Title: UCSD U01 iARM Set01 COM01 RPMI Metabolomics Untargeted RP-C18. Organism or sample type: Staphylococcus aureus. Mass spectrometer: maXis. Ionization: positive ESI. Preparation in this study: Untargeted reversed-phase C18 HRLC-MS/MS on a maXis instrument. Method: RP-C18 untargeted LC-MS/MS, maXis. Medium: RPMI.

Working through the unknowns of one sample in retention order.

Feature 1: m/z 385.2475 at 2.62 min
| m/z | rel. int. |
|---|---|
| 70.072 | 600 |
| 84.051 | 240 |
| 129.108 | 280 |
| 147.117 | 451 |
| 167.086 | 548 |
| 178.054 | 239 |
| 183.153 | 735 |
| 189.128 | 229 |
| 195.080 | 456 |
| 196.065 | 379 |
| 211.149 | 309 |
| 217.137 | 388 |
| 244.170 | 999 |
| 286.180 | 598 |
Formula: undetermined. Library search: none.

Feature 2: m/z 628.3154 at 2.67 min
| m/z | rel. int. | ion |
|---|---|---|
| 104.058 | 169 |  |
| 129.108 | 111 |  |
| 147.118 | 166 | C11H15+ |
| 226.160 | 133 | C16H20N+ |
| 238.123 | 58 |  |
| 244.135 | 265 |  |
| 244.170 | 999 | C16H22NO+ |
| 245.173 | 143 |  |
| 314.121 | 369 |  |
| 315.124 | 52 |  |
| 315.206 | 131 |  |
| 344.186 | 60 |  |
| 385.159 | 56 |  |
| 628.315 | 866 | C27H46N7O8S+ precursor |
C27H46N7O8S+; most likely C27H45N7O8S as [M+H]+. No structure assigned. This scan alone may not settle the call.
Structure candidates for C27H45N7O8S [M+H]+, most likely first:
  CSCCC(NC(=O)C(C)NC(=O)C1CCC(=O)N1)C(=O)NC(C)C(=O)N1CCCC1C(=O)NC(CCCCN)C(=O)O (in silico), p=0.13
  not listed, p=0.87

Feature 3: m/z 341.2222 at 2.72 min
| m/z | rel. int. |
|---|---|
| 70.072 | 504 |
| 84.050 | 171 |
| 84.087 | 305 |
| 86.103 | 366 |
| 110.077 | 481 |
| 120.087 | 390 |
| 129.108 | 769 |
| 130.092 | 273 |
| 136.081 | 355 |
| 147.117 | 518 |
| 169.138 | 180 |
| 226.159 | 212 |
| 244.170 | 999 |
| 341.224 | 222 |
Best ion formula, uncertain: C16H29N4O4+. This scan alone may not settle the call. Much of the strong signal is not assigned to this ion.
